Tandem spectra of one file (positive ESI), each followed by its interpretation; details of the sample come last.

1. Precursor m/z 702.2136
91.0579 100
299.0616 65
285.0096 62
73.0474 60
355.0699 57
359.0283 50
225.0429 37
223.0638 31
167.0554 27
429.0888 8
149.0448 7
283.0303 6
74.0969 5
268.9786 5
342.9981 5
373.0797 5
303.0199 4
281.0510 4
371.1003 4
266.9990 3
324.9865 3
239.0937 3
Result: Likely siloxane background ion. Estimated probability 0.95. RT = 843 s

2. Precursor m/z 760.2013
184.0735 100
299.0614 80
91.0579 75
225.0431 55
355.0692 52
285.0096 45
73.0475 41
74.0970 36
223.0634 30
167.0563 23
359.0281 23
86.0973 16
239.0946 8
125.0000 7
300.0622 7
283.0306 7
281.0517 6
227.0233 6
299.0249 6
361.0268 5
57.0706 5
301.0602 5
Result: Likely siloxane background ion. Estimated probability 0.95. RT = 855 s

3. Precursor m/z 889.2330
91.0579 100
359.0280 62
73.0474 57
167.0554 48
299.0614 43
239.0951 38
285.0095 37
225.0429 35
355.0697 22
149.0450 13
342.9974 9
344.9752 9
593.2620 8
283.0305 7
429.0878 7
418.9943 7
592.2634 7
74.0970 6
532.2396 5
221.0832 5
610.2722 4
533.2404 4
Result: Likely siloxane background ion. Estimated probability 0.95. RT = 861 s

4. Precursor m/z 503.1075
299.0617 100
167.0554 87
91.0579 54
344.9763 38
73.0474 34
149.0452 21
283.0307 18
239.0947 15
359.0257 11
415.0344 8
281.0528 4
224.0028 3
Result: Likely siloxane background ion. Estimated probability 0.95. RT = 855 s

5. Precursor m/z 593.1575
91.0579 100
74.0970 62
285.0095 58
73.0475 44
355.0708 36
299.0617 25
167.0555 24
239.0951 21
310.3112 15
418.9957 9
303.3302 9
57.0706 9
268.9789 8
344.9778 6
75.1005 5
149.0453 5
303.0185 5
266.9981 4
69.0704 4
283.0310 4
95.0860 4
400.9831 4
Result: Likely siloxane background ion. Estimated probability 0.95. RT = 851 s

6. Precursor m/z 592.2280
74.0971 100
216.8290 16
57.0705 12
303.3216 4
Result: Small ions: 74.0971 C4H12N+, 57.0705 C4H9+. Candidate ion formulas, none certain: C43H30NO2+ 0.11. RT = 832 s

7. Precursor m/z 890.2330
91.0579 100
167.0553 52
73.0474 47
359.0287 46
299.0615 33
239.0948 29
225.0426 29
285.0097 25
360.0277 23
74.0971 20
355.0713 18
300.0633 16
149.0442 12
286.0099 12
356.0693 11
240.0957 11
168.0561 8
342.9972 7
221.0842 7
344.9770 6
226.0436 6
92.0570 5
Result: Likely siloxane background ion. Estimated probability 0.95. RT = 843 s

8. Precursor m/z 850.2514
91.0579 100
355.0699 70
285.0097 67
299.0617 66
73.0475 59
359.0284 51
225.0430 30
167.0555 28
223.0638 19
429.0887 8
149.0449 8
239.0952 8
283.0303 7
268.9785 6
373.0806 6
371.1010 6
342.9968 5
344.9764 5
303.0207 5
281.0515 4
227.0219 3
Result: Likely siloxane background ion. Estimated probability 0.95. RT = 863 s

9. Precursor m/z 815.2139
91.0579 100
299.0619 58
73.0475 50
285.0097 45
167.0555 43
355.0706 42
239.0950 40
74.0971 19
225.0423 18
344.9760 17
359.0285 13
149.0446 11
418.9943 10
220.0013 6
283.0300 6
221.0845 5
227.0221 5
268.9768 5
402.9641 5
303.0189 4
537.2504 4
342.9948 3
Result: Likely siloxane background ion. Estimated probability 0.95. RT = 852 s

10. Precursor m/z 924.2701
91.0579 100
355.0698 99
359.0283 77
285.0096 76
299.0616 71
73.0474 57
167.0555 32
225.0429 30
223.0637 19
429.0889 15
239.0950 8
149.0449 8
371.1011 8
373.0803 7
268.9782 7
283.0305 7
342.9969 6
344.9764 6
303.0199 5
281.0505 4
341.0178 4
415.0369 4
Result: Likely siloxane background ion. Estimated probability 0.95. RT = 861 s

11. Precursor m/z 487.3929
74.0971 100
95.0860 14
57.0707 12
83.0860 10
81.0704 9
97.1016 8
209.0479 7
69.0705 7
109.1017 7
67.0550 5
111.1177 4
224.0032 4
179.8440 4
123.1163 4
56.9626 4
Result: Small ions: 109.1017 C8H13+, 97.1016 C7H13+, 95.0860 C7H11+, 83.0860 C6H11+, 81.0704 C6H9+, 74.0971 C4H12N+, 69.0705 C5H9+, 67.0550 C5H7+, 57.0707 C4H9+. Candidate ion formulas, none certain: C27H55N2O3S+ 0.38. RT = 834 s

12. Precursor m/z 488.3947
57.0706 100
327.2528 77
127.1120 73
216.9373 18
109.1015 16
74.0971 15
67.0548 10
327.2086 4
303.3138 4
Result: Best ion formula, uncertain: C27H54NO6+. RT = 872 s.
Annotated peaks: 57.0706 C4H9+; 67.0548 C5H7+; 109.1015 C8H13+; 127.1120 C8H15O+; 327.2528 C19H35O4+ (loss of C8H19NO2)

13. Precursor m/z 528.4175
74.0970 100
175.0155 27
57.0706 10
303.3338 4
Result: Small ions: 74.0970 C4H12N+, 57.0706 C4H9+. Candidate ion formulas, none certain: C30H59NO4P+ 0.40. RT = 866 s

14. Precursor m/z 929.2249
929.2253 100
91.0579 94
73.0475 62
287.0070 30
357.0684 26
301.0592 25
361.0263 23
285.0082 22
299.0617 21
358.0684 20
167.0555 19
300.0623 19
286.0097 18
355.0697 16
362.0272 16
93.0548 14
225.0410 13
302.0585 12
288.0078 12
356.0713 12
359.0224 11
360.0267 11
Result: Small ions: 93.0548 C3H9O3+. RT = 872 s

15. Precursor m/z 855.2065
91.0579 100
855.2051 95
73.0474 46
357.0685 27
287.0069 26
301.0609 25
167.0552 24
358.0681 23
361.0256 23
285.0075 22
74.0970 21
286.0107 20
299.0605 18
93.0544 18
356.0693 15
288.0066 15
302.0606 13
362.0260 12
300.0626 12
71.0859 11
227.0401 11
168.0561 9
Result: Small ions: 93.0544 C3H9O3+, 74.0970 C4H12N+, 71.0859 C5H11+. RT = 848 s

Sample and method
Mass spectrometer: Q Exactive HF
Run type: blank
Method: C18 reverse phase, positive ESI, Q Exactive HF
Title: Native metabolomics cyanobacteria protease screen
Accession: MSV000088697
